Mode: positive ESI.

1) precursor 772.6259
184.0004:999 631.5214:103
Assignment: Ion formula C44H87NO7P+; adduct and structure open. A better scan would help confirm this. Observed at 1323 s.

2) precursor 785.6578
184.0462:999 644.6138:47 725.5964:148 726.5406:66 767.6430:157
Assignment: Tentative composition C45H90N2O6P+. A better scan would help confirm this. Observed at 1349 s.

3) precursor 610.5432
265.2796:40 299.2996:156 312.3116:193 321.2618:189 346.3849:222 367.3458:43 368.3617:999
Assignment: Tentative composition C37H72NO5+. A better scan would help confirm this. Observed at 1371 s.

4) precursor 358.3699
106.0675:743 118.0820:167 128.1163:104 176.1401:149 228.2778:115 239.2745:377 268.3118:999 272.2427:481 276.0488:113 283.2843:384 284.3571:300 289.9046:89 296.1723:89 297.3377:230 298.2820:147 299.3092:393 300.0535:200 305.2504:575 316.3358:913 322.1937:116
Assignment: Tentative composition C22H48NO2+. Observed at 1365 s.

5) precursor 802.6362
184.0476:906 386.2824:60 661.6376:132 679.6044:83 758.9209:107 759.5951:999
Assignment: Ion formula C45H89NO8P+; adduct and structure open. A better scan would help confirm this. Observed at 1364 s.

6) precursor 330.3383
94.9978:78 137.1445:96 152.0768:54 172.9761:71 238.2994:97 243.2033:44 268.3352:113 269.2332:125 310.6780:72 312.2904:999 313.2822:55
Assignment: Tentative composition C20H44NO2+. Some main peaks are unassigned, so the spectrum may be mixed. Observed at 1370 s.

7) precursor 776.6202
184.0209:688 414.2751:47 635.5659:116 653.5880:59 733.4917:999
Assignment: Tentative composition C43H87NO8P+. A better scan would help confirm this. Some main peaks are unassigned, so the spectrum may be mixed. Observed at 1358 s.

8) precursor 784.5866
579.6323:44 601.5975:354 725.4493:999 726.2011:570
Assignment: Tentative composition C42H84NNaO8P+. Some main peaks are unassigned, so the spectrum may be mixed. Observed at 1329 s.

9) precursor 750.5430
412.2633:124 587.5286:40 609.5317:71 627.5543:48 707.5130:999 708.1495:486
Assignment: Tentative composition C41H78NNaO7P+. This ion alone may not settle the call. Some main peaks are unassigned, so the spectrum may be mixed. Observed at 1324 s.

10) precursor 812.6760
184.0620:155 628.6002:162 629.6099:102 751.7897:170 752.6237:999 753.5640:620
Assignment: Likely the lipid SM 42:3;O2 (C47H91N2O6P, [M+H]+). The selected precursor is its M+1 isotope peak. Estimated probability 0.81. Observed at 1345 s.

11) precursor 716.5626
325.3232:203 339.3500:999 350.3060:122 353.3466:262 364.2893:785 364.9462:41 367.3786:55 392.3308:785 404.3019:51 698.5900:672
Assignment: Tentative composition C40H79NO7P+. A better scan would help confirm this. Observed at 1357 s.

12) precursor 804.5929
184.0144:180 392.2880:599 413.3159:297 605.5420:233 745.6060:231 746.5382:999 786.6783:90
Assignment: Tentative composition C47H83NO7P+. A better scan would help confirm this. Some main peaks are unassigned, so the spectrum may be mixed. Observed at 1354 s.

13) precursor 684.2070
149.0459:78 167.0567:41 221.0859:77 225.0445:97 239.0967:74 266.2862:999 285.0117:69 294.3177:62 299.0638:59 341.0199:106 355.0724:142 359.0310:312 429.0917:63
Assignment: Reads as siloxane background ion. Estimated probability 0.95. Observed at 1319 s.

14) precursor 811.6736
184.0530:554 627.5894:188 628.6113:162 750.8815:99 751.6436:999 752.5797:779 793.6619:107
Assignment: Likely the lipid SM 42:3;O2 (C47H91N2O6P, [M+H]+). A better scan would help confirm this. Estimated probability 0.79. Observed at 1350 s.
Peak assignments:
793.6619: C47H90N2O5P+ (loss of H2O)
751.6436: C46H88O5P+ (loss of CH4N2O)

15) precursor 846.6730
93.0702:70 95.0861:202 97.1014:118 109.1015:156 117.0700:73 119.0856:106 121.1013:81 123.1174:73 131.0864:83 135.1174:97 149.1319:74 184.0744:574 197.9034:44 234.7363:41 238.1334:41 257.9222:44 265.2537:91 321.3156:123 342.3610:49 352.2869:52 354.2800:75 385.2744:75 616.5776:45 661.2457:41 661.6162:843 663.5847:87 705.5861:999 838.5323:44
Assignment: Low-mass fragments fit 135.1174 C10H15+, 131.0864 C10H11+, 123.1174 C9H15+, 117.0700 C9H9+, 109.1015 C8H13+, 97.1014 C7H13+, 95.0861 C7H11+, 93.0702 C7H9+. Observed at 1342 s.

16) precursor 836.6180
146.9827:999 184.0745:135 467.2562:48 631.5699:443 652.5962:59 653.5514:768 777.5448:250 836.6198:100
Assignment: Likely formula C46H88NO8P ([M+Na]+, ion C46H88NNaO8P+). A better scan would help confirm this. Estimated probability 0.76. Observed at 1345 s.
Peak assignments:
836.6198: C46H88NNaO8P+ (precursor)
777.5448: C43H79NaO8P+ (loss of C3H9N)
631.5699: C41H75O4+
467.2562: C23H41NaO6P+
146.9827: C2H5NaO4P+

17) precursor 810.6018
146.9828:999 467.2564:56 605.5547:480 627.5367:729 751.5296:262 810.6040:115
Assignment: Tentative composition C44H86NNaO8P+. A better scan would help confirm this. Estimated probability 0.88. Observed at 1341 s.
Peak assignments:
810.6040: C44H86NNaO8P+ (precursor)
751.5296: C41H77NaO8P+ (loss of C3H9N)
605.5547: C39H73O4+
467.2564: C23H41NaO6P+
146.9828: C2H5NaO4P+

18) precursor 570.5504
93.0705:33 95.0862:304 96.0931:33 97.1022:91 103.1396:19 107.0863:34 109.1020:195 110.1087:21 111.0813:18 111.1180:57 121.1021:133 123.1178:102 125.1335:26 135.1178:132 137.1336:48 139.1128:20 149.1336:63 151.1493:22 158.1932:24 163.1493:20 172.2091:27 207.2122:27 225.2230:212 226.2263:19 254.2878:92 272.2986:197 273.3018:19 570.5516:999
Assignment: Tentative composition C35H72NO4+. A better scan would help confirm this. Estimated probability 0.65. Observed at 1371 s.
Peak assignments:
570.5516: C35H72NO4+ (precursor)
225.2230: C15H29O+
207.2122: C15H27+
163.1493: C12H19+
151.1493: C11H19+
149.1336: C11H17+
139.1128: C9H15O+
137.1336: C10H17+
135.1178: C10H15+
125.1335: C9H17+
123.1178: C9H15+
121.1021: C9H13+
111.1180: C8H15+
111.0813: C7H11O+
109.1020: C8H13+
107.0863: C8H11+
97.1022: C7H13+
95.0862: C7H11+
93.0705: C7H9+

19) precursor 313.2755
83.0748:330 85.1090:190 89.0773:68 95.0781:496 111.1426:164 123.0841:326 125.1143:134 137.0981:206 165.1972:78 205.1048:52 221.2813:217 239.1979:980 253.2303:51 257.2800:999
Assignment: Ion formula C19H37O3+; adduct and structure open. A better scan would help confirm this. Some main peaks are unassigned, so the spectrum may be mixed. Observed at 1365 s.

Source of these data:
Species: Homo sapiens
Acquired on: LTQ Orbitrap Velos
Study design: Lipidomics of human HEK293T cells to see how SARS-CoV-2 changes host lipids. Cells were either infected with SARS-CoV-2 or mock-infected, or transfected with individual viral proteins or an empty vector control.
Material: cells
Treatment: empty vector control (PLVX)
Time: 48 h
Strain: HEK293T
Title: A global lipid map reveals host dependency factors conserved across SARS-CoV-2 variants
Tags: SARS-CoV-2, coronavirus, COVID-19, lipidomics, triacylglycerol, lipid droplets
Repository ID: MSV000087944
